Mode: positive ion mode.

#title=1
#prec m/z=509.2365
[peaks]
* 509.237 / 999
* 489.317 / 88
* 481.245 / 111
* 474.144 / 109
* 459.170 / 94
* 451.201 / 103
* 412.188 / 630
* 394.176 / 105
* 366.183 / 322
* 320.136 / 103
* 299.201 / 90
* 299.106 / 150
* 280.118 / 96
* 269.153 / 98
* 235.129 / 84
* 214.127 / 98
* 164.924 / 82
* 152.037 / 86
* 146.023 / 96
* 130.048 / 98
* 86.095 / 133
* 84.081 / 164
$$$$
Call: Tentative composition C25H34N4NaO6+. Another ion of the same compound would help confirm this. Estimated probability 0.89. Elutes at 3.2 min.

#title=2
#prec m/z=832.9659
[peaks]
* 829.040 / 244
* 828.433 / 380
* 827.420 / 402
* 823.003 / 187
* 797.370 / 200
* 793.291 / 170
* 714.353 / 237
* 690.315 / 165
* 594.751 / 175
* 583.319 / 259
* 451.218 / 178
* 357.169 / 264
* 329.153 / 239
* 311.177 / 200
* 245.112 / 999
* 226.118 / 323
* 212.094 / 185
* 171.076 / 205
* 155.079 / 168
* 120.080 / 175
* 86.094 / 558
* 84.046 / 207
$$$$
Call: Low-mass fragments fit 171.076 C7H11N2O3+, 120.080 C8H10N+. Commonly read as 120.080 (phenylalanine immonium), though other structures fit. Elutes at 3.3 min.

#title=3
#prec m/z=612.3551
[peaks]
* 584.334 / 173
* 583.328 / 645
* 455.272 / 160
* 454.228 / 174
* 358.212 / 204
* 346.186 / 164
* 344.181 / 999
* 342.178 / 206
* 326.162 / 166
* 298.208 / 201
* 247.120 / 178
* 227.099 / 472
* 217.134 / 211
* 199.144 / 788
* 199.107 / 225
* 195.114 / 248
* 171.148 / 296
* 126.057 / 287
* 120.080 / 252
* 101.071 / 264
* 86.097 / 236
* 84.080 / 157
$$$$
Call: Low-mass fragments fit 120.080 C8H10N+, 101.071 C4H9N2O+, 86.097 C5H12N+, 84.080 C5H10N+. Commonly read as 120.080 (phenylalanine immonium), 86.097 (leucine or isoleucine immonium), 84.080 (lysine or pipecolate immonium), though other structures fit. Elutes at 3.3 min.

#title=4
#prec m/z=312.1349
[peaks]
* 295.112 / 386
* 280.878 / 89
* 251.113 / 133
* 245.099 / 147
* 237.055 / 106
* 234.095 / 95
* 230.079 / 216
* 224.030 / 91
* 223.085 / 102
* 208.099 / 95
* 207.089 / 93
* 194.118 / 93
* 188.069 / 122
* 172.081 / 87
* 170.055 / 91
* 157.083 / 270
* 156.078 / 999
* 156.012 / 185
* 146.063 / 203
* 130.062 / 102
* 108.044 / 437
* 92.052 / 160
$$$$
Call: Assigned ions: 237.055 C15H9O3+, 108.044 C6H6NO+. Ion C17H18N3O3+, likely [M+H]+ of C17H17N3O3; structure open. Elutes at 3.3 min.

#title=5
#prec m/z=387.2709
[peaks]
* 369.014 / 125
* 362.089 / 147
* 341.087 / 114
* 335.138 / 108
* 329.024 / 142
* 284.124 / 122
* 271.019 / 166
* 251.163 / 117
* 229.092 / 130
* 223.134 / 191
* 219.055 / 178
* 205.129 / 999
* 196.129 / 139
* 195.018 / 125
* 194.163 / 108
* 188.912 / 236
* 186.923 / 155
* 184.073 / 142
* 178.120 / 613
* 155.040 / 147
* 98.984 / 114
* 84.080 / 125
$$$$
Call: Tentative composition C20H36N4NaO2+. A better scan would help confirm this. Elutes at 3.4 min.

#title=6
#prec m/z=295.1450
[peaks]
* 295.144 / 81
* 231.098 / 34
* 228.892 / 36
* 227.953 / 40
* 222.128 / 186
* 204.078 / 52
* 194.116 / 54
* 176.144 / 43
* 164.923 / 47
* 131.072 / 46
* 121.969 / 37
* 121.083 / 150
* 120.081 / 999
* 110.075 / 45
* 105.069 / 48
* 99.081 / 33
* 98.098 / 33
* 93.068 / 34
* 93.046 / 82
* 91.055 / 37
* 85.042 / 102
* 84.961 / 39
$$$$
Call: Fragments: 222.128 C16H16N+, 120.081 C8H10N+, 105.069 C8H9+. Ion C18H19N2O2+, likely [M+H]+ of C18H18N2O2; structure open. Estimated probability 0.77. Elutes at 3.5 min.

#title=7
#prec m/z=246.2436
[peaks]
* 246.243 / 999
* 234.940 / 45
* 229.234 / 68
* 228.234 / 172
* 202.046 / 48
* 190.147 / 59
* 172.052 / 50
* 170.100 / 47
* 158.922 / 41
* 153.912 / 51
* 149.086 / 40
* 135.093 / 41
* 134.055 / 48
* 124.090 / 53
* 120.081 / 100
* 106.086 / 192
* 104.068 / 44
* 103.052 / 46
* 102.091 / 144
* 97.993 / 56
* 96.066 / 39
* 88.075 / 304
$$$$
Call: Main product ions: 106.086 C4H12NO2+, 102.091 C5H12NO+, 88.075 C4H10NO+. Tentative composition C14H32NO2+. Elutes at 3.6 min.

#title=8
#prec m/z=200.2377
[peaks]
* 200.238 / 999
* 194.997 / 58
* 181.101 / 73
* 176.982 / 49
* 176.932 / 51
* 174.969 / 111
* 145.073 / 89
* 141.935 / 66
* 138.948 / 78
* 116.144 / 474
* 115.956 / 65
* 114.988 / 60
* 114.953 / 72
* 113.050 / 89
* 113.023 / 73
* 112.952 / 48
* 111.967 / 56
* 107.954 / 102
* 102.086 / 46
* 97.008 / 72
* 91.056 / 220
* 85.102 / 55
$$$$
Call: Tentative composition C13H30N+. Elutes at 3.8 min.

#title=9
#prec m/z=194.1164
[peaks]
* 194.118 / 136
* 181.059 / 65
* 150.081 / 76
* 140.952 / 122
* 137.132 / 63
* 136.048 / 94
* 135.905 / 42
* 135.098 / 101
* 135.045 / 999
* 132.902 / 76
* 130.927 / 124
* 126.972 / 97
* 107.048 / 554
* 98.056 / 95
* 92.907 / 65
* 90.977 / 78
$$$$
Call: Tentative composition C11H16NO2+. A better scan would help confirm this. Estimated probability 0.89. Elutes at 4.2 min.
Chance of each structure: (4-carboxyphenyl)methyl-trimethylazanium, C[N+](C)(C)Cc1ccc(C(=O)O)cc1 as [M]+ (11%); 2-phenyl-2-(trimethylazaniumyl)acetate, C[N+](C)(C)C(C(=O)[O-])c1ccccc1 as [M+H]+ (3%); C[N+](C)(C)CC(=O)c1ccc(O)cc1 as [M]+ (in silico) (3%); something else (83%)

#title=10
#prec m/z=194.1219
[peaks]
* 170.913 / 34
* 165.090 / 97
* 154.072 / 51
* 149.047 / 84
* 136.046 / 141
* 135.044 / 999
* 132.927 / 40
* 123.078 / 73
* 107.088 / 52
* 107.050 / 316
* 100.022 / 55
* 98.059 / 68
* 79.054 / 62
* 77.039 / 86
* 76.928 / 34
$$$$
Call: Unknown. Elutes at 4.4 min.

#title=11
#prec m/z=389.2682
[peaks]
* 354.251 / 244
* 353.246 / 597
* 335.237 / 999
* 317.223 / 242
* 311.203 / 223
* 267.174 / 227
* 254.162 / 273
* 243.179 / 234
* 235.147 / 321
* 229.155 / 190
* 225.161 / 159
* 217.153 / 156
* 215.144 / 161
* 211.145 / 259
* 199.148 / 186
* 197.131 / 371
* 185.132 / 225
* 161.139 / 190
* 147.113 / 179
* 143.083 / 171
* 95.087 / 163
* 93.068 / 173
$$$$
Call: Fragments: 353.246 C24H33O2+, 335.237 C24H31O+, 199.148 C15H19+, 185.132 C14H17+. Ion C24H37O4+, likely [M+H]+ of C24H36O4; structure open. Some main peaks are unassigned, so the spectrum may be mixed. Elutes at 4.4 min.

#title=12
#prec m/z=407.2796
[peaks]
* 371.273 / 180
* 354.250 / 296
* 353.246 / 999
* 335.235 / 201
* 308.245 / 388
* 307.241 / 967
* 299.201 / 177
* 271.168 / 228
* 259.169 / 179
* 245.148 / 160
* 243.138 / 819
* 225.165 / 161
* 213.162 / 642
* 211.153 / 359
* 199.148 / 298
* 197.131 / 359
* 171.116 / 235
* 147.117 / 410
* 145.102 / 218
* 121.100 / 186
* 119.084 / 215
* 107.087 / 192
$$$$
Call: Ion formula C24H39O5+; adduct and structure open. A better scan would help confirm this. Elutes at 4.4 min.

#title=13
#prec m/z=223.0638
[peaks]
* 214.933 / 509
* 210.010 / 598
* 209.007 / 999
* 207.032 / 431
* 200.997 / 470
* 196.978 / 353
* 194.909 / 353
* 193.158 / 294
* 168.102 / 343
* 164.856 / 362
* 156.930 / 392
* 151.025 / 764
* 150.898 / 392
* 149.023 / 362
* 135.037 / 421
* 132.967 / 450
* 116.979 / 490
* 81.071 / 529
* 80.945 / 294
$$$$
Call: Tentative composition C9H19S3+. A better scan would help confirm this. Some main peaks are unassigned, so the spectrum may be mixed. Elutes at 4.5 min.

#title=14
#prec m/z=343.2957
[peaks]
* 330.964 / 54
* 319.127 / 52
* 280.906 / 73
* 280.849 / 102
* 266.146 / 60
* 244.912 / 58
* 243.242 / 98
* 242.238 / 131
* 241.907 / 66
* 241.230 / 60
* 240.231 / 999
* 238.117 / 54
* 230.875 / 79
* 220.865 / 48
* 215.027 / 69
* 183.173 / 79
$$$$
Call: Tentative composition C19H39N2O3+. Elutes at 4.6 min.

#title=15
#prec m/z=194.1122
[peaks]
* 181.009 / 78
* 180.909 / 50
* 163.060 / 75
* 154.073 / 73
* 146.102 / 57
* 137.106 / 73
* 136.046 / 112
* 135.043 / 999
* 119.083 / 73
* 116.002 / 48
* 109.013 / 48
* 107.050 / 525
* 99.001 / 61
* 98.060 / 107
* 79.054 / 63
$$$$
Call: Unassigned. Elutes at 4.6 min.

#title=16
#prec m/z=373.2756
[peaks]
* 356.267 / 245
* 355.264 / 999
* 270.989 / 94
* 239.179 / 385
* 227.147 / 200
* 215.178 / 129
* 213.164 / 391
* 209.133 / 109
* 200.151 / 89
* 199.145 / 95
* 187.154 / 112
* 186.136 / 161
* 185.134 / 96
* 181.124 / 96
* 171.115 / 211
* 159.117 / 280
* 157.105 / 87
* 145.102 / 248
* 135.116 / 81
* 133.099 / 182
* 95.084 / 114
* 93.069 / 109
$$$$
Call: Fragments: 355.264 C24H35O2+, 213.164 C16H21+. Tentative composition C24H37O3+. Likely class: Steroids and steroid derivatives. Estimated probability 0.84. Elutes at 4.8 min.

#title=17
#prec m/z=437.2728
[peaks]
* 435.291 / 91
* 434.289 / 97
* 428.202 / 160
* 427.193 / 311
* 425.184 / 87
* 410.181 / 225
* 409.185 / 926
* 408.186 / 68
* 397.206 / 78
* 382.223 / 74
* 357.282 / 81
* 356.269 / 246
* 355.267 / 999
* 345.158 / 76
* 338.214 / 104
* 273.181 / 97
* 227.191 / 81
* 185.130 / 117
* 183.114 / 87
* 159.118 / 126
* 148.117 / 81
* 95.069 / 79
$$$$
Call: Tentative composition C25H41O4S+. A better scan would help confirm this. Some main peaks are unassigned, so the spectrum may be mixed. Elutes at 4.9 min.

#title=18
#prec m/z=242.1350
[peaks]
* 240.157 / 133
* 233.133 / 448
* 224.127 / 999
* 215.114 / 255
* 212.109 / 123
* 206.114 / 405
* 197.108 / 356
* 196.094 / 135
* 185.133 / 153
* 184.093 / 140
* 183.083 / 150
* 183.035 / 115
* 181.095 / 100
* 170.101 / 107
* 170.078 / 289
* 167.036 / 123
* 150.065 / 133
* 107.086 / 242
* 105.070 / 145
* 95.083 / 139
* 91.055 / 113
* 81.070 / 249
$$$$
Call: Neutral losses: 2 H2O to 206.114. Elutes at 4.9 min.

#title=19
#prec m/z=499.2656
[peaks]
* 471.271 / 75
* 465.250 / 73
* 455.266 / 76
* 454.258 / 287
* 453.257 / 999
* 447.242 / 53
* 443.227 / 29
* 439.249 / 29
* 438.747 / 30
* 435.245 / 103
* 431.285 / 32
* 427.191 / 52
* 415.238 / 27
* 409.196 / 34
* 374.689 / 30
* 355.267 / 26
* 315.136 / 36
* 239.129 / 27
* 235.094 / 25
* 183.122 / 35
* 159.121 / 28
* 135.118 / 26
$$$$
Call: Tentative composition C27H40NaO7+. A better scan would help confirm this. Elutes at 4.9 min.

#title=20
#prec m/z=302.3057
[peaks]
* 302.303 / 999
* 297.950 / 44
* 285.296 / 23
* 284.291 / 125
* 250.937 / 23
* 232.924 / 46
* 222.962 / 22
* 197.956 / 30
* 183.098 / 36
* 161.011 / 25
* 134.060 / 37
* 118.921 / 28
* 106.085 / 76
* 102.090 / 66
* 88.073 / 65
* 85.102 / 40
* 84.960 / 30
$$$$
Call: Ion formula C18H40NO2+; adduct and structure open. Elutes at 5.1 min.

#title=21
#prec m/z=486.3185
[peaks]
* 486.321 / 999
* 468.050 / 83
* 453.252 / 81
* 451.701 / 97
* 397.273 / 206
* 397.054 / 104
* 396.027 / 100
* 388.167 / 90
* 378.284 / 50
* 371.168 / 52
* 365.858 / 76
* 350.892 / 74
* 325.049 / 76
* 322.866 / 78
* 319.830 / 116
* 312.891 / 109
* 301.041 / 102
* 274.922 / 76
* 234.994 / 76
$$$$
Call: Ion formula C27H45NNaO5+; adduct and structure open. Another ion of the same compound would help confirm this. Elutes at 5.3 min.

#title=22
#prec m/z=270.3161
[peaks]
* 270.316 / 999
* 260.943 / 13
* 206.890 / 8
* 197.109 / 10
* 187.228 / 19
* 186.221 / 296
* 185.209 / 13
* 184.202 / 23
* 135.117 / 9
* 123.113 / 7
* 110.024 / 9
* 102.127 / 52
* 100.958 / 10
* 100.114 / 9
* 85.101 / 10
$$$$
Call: Ion formula C18H40N+; adduct and structure open. Likely class: Organonitrogen compounds. A better scan would help confirm this. Estimated probability 0.98. Elutes at 5.4 min.

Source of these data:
Organism or sample type: Bacteroides fragilis
Instrument: maXis
Medium: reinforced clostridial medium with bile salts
Time: 72 h anaerobic incubation
Strain: Bacteroides fragilis CL07T00C01
Material: bacterial culture
Extract: methanol
Method: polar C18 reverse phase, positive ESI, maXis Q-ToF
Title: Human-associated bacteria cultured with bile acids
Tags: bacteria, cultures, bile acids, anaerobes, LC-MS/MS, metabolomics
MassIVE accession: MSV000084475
